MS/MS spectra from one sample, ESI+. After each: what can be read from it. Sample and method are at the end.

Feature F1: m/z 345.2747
226.2170 100 C14H28NO+
345.2751 33 precursor
227.2195 18
228.2238 4
What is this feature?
[M+H]+ of C18H36N2O4; a weak lead is CCCCCCCCCCCC(=O)NCCN(CCO)CC(=O)O or something close to it. Retention time: 190 s.
Chance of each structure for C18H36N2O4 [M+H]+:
- 0.51 CCCCCCCCCCCC(=O)NCCN(CCO)CC(=O)O
- 0.49 none of these

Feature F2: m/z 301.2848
240.2322 100 C15H30NO+ loss of C2H7NO
301.2846 29 precursor
241.2342 19
183.1736 8 C12H23O+
109.1017 2
What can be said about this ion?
[M+H]+ of C17H36N2O2; probably lauramidopropyl dimethylamine oxide, CCCCCCCCCCCC(=O)NCCC[N+](C)(C)[O-] or a near isomer. Likely class: Fatty Acyls. Retention time: 196 s.
Chance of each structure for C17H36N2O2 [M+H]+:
- 0.76 lauramidopropyl dimethylamine oxide, CCCCCCCCCCCC(=O)NCCC[N+](C)(C)[O-]
- 0.24 none of these

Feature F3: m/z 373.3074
254.2478 100 C16H32NO+
373.3085 16 precursor
255.2516 14
344.1902 7
113.0397 5
Annotation?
[M+H]+ of C20H40N2O4; a weak lead is CCCCCCCCCCCCCC(=O)NCCN(CCO)CC(=O)O or something close to it. Likely class: Carboxylic acids and derivatives. Retention time: 218 s.
Chance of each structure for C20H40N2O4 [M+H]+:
- 0.55 CCCCCCCCCCCCCC(=O)NCCN(CCO)CC(=O)O
- 0.10 CCCCCCCCCCCC(=O)N(CC)CCN(CCO)CC(=O)O
- 0.35 none of these

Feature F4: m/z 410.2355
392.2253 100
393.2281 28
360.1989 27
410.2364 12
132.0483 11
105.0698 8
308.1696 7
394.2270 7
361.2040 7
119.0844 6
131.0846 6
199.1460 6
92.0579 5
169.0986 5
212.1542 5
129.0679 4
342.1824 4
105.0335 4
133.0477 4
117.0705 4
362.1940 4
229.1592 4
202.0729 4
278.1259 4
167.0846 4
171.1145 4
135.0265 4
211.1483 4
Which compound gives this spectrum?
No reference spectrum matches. No confident formula. Losses from the precursor: H2O to 392.2253. Fragments with one fitting formula: 105.0698 C8H9+. Retention time: 228 s.

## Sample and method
Source: Cyanobacteria
Instrument: maXis
Study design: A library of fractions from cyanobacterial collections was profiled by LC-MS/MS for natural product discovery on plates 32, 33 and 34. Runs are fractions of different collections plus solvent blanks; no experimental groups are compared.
Title: Cyanobacteria Plate 32 33 34
